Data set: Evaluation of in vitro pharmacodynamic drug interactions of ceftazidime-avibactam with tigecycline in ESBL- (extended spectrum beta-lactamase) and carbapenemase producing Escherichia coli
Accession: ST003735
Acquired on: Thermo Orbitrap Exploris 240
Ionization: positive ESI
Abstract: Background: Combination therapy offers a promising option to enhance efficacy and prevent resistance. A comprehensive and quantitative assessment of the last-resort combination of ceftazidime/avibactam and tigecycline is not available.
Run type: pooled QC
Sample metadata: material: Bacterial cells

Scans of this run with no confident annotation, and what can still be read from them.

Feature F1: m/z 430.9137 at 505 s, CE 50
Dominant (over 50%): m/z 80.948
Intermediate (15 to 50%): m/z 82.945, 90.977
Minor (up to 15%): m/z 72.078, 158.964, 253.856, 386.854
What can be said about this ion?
Likely inorganic or metal-containing ion. The spectrum may be mixed.

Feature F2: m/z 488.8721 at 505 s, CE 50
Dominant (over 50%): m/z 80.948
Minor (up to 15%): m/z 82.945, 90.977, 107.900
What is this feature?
Likely inorganic or metal-containing ion. This scan alone may not settle the call.

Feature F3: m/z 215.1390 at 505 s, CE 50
Dominant (over 50%): m/z 70.065 [C4H8N+]
Minor (up to 15%): m/z 72.081, 116.071
Best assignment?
[M+H]+ of C10H18N2O3; probably H-Pro-Val-OH, CC(C)C(NC(=O)C1CCCN1)C(=O)O or a near isomer. Likely class: Carboxylic acids and derivatives.
Chance of each structure for C10H18N2O3 [M+H]+: H-Pro-Val-OH, CC(C)C(NC(=O)C1CCCN1)C(=O)O 78%; something else 22%

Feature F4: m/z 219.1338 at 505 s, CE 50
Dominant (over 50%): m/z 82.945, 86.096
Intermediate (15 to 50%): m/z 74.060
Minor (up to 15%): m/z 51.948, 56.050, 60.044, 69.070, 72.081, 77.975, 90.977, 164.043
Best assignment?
C9H19N2O4+; most likely C9H18N2O4 as [M+H]+. No structure assigned. Much of the strong signal is not assigned to this ion. The spectrum may be mixed.

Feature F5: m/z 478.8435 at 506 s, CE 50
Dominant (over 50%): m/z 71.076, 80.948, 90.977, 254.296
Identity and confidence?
Likely inorganic or metal-containing ion. This scan alone may not settle the call.

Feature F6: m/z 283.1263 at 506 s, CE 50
Dominant (over 50%): m/z 152.032 [C5H7NNaO3+], 164.920, 170.043 [C5H9NNaO4+], 283.127 [precursor]
Intermediate (15 to 50%): m/z 119.122
Identity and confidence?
Ion formula probably C11H20N2NaO5+. Likely class: Carboxylic acids and derivatives.
Chance of each structure for C11H20N2O5 [M+Na]+: gamma-Glutamylleucine, CC(C)CC(NC(=O)CCC(N)C(=O)O)C(=O)O 15%; gamma-Glu-Ile, CCC(C)C(NC(=O)CCC(N)C(=O)O)C(=O)O 4%; something else 81%

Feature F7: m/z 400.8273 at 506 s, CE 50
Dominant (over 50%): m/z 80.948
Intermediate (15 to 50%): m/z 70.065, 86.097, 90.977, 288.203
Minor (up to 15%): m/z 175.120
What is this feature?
Likely inorganic or metal-containing ion. The spectrum may be mixed.

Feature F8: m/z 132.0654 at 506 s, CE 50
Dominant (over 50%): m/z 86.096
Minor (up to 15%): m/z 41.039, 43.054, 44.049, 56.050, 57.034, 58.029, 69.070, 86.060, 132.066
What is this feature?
The ion is C5H10NO3+. Much of the strong signal is not assigned to this ion. The spectrum may be mixed.

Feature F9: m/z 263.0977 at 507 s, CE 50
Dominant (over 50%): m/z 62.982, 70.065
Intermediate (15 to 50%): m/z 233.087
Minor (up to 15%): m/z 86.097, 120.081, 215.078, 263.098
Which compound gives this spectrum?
Losses from the precursor: CH2O to 233.087. Fragments with one fitting formula: 120.081 C8H10N+, 70.065 C4H8N+.

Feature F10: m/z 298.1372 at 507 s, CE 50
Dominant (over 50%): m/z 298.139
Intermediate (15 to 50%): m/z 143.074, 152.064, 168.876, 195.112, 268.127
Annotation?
Ion formula probably C11H21N3NaO5+. This ion alone may not settle the call.

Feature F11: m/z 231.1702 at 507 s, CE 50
Dominant (over 50%): m/z 72.081 [C4H10N+], 86.096 [C5H12N+]
Intermediate (15 to 50%): m/z 55.054 [C4H7+]
Minor (up to 15%): m/z 69.070 [C5H9+], 70.065 [C4H8N+], 170.101, 194.904, 214.127
What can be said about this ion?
Tentatively ValylIsoleucine, CCC(C)C(NC(=O)C(N)C(C)C)C(=O)O or a related isomer (C11H22N2O3, [M+H]+). Likely class: Carboxylic acids and derivatives.

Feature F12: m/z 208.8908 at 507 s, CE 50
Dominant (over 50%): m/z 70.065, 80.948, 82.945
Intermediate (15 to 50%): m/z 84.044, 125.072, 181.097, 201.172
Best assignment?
Likely inorganic or metal-containing ion. This scan alone may not settle the call.

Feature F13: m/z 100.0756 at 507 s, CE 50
Dominant (over 50%): m/z 100.076 [precursor]
Intermediate (15 to 50%): m/z 56.049 [C3H6N+ (C2H4O lost)]
Minor (up to 15%): m/z 52.070, 55.054 [C4H7+ (CH3NO lost)], 86.000
What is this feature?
The ion is C5H10NO+.
Chance of each structure for C5H11NO2 [M+H-H2O]+: 5-aminopentanoate, NCCCCC(=O)O 30%; something else 70%

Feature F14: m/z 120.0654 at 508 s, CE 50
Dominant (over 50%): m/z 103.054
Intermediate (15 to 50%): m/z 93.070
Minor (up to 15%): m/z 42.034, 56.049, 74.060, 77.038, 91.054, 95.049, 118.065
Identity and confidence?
The ion is C4H10NO3+. The spectrum may be mixed.

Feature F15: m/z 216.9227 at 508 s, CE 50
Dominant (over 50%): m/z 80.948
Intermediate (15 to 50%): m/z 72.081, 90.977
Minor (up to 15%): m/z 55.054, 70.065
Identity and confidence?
Likely inorganic or metal-containing ion.
